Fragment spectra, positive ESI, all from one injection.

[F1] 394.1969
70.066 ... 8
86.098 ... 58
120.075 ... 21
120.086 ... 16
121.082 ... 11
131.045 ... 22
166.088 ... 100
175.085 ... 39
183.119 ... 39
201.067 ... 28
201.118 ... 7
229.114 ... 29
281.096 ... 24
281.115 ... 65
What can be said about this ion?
Likely formula C19H27N3O6 ([M+H]+, ion C19H28N3O6+). Elutes at 11.2 min.

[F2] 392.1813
70.066 ... 8 (C4H8N+)
70.070 ... 5
93.035 ... 5
120.080 ... 14 (C8H10N+)
149.021 ... 100
150.020 ... 17
150.028 ... 41
167.030 ... 7 (C3H7N2O6+)
173.091 ... 47
192.102 ... 16 (C11H14NO2+)
What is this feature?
Ion formula probably C19H26N3O6+. The call may need more than this one scan. Confidence 0.66. Elutes at 11.4 min.
Candidates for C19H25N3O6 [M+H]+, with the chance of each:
Phe-Glu-Pro, NC(Cc1ccccc1)C(=O)NC(CCC(=O)O)C(=O)N1CCCC1C(=O)O (0.15)
other (0.85)

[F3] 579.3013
86.099 ... 20
120.082 ... 13
132.103 ... 78 (C6H14NO2+)
166.080 ... 12
183.112 ... 47
192.102 ... 23 (C11H14NO2+)
211.110 ... 12 (C13H13N3+•)
231.178 ... 6
238.103 ... 8 (C7H16N3O6+)
301.139 ... 9 (C13H21N2O6+)
324.192 ... 15 (C16H26N3O4+)
342.201 ... 100
342.237 ... 11
579.293 ... 23
Best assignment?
Likely formula C28H42N4O9 ([M+H]+, ion C28H43N4O9+). Confidence 0.72. Elutes at 11.1 min.

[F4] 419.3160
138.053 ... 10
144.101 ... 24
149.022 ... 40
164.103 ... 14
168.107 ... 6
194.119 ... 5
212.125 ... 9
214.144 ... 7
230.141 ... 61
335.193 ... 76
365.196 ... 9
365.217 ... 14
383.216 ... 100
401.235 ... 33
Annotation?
Ion formula probably C26H43O4+. The call may need more than this one scan. Some main peaks are unassigned, so the spectrum may be mixed. Elutes at 11.4 min.

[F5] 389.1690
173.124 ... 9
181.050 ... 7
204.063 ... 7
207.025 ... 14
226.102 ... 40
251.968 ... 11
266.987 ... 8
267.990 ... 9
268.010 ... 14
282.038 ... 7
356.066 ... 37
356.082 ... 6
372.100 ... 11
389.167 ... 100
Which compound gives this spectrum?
Composition C18H26N2NaO6+; not identified further. This ion alone may not settle the call. Elutes at 11.3 min.

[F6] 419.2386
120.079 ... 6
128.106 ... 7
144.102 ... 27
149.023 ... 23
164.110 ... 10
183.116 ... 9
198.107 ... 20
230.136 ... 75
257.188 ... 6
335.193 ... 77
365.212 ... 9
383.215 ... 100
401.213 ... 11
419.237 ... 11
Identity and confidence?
Ion formula probably C19H35N2O8+. A better scan would help confirm this. Elutes at 11.3 min.

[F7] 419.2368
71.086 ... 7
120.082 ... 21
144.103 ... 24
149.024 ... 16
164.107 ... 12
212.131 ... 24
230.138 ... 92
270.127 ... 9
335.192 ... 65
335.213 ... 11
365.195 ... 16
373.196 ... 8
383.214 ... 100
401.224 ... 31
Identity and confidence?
Ion formula probably C19H35N2O8+. A better scan would help confirm this. Elutes at 11.0 min.

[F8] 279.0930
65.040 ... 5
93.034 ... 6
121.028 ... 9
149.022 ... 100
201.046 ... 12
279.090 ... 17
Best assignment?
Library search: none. No formula scored well. Mass differences fit C6H6 to 201.046. Elutes at 11.2 min.

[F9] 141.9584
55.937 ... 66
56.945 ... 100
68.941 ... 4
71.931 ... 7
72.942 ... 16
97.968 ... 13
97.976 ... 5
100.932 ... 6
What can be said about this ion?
Likely inorganic or metal-containing ion. Confidence 0.80. Elutes at 11.2 min.

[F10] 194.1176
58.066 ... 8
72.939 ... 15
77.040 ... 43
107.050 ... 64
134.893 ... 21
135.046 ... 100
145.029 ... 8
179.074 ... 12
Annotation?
Ion formula probably C11H16NO2+. This ion alone may not settle the call. Elutes at 11.2 min.

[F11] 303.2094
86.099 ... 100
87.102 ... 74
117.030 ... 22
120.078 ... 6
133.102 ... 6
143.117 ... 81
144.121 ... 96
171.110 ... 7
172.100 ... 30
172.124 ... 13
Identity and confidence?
Ion formula probably C14H28N3O4+. What was isolated is the M+1 isotope of that ion. Elutes at 10.9 min.

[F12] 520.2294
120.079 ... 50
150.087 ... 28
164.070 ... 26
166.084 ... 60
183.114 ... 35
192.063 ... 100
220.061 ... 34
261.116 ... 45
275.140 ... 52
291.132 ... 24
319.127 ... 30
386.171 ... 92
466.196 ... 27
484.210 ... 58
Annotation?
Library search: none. No formula scored well. Mass differences fit 2 H2O to 484.210. Elutes at 11.1 min.

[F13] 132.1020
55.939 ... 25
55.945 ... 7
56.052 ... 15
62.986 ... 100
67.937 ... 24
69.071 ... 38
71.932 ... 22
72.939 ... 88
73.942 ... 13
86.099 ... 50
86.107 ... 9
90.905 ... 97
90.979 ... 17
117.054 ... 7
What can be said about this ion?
Composition C6H14NO2+; not identified further. Some main peaks are unassigned, so the spectrum may be mixed. Elutes at 11.3 min.

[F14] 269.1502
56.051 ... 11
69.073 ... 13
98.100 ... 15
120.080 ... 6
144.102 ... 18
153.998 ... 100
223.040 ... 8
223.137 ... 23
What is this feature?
Composition C13H21N2O4+; not identified further. A better scan would help confirm this. Some main peaks are unassigned, so the spectrum may be mixed. Elutes at 11.0 min.

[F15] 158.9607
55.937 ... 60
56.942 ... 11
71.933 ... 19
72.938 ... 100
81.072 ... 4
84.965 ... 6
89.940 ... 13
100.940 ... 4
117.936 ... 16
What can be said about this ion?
Likely inorganic or metal-containing ion. Confidence 0.80. Elutes at 11.2 min.

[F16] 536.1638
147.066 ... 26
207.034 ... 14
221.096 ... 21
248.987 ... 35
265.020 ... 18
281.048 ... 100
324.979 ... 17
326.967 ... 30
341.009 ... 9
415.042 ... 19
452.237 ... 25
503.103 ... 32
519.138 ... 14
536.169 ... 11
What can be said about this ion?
Likely siloxane background ion. Confidence 0.95. Elutes at 11.2 min.

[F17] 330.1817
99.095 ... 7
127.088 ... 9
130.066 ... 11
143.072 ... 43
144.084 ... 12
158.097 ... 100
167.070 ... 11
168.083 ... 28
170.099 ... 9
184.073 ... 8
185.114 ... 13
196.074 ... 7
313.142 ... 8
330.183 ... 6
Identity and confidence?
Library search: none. No formula scored well. By mass alone: 158.097 C11H12N+, 130.066 C9H8N+. Elutes at 11.4 min.

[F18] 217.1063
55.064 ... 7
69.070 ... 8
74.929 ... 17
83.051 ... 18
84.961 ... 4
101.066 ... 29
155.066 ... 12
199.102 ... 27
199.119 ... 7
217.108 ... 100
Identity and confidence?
Ion formula probably C10H17O5+. The call may need more than this one scan. Some main peaks are unassigned, so the spectrum may be mixed. Elutes at 11.2 min.

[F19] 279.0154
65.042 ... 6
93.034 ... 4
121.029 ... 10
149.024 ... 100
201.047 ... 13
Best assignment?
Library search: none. Formula candidates: C8H8N4NaO4S+ (score 0.11, explains 56%). Elutes at 10.9 min.

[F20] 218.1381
70.068 ... 6
84.082 ... 28 (C5H10N+ (C5H10O4 lost))
128.104 ... 9
132.972 ... 6
152.106 ... 12
156.102 ... 13 (C8H14NO2+ (C2H6O2 lost))
182.117 ... 7
200.129 ... 100 (C10H18NO3+ (H2O lost))
218.141 ... 12 (C10H20NO4+ (precursor))
Which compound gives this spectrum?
Ion formula probably C10H20NO4+. This ion alone may not settle the call. Confidence 0.71. Elutes at 11.2 min.

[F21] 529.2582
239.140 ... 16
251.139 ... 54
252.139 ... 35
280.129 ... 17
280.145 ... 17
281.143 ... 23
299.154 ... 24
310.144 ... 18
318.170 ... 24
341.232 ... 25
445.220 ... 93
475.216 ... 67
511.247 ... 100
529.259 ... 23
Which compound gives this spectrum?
Likely formula C24H37N3O10 ([M+H]+, ion C24H38N3O10+). What was isolated is the M+1 isotope of that ion. Confidence 0.90. Elutes at 11.3 min.

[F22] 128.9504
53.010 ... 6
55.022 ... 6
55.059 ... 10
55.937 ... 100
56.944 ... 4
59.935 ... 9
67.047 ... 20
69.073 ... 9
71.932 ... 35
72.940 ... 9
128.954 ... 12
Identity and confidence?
Likely inorganic or metal-containing ion. Confidence 0.80. Elutes at 11.0 min.

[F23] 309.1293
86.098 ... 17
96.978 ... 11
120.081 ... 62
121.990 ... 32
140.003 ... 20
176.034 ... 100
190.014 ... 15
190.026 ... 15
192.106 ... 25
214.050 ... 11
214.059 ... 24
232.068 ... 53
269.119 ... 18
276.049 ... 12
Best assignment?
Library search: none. No formula scored well. Elutes at 11.1 min.

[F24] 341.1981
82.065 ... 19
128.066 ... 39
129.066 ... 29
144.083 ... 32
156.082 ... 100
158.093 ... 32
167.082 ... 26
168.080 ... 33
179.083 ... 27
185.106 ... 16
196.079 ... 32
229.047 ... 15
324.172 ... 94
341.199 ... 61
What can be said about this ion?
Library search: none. No formula scored well. Mass differences fit NH3 to 324.172. By mass alone: 156.082 C11H10N+, 129.066 C5H9N2O2+, 82.065 C5H8N+. Elutes at 11.3 min.

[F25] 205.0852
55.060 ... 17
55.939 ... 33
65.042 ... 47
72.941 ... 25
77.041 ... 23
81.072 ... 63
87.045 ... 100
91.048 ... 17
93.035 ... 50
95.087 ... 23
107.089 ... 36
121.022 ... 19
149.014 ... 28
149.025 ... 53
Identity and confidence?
Composition C12H13O3+; not identified further. A better scan would help confirm this. Some main peaks are unassigned, so the spectrum may be mixed. Elutes at 11.1 min.

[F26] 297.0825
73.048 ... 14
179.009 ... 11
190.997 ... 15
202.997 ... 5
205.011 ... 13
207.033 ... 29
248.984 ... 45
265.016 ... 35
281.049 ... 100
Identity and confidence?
Likely siloxane background ion. Confidence 0.95. Elutes at 11.2 min.

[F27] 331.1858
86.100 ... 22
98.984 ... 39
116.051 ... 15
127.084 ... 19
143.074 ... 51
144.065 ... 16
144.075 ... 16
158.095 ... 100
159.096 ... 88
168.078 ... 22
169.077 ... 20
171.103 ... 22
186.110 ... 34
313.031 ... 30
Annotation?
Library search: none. No formula scored well. By mass alone: 171.103 C9H15O3+, 144.065 C6H10NO3+. Elutes at 11.4 min.

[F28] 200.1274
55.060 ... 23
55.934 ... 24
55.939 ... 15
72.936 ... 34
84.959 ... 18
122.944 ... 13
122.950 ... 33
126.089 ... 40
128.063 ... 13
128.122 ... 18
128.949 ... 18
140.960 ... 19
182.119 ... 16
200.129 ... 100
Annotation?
Ion formula probably C10H18NO3+. Some main peaks are unassigned, so the spectrum may be mixed. Elutes at 11.2 min.

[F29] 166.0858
50.020 ... 4
51.027 ... 13
53.043 ... 6
77.041 ... 73
79.059 ... 11
91.057 ... 16
93.070 ... 14 (C7H9+ (C2H3NO2 lost))
102.047 ... 5
103.055 ... 100 (C8H7+ (CH5NO2 lost))
107.053 ... 12
120.082 ... 89 (C8H10N+ (CH2O2 lost))
Best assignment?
Composition C9H12NO2+; not identified further. A better scan would help confirm this. Confidence 0.90. Elutes at 11.0 min.

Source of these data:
Source given for the study: vinegar
Instrument: Agilent 5977B,  TripleTOF5600
Sample: material: commercial vinegar
Dataset: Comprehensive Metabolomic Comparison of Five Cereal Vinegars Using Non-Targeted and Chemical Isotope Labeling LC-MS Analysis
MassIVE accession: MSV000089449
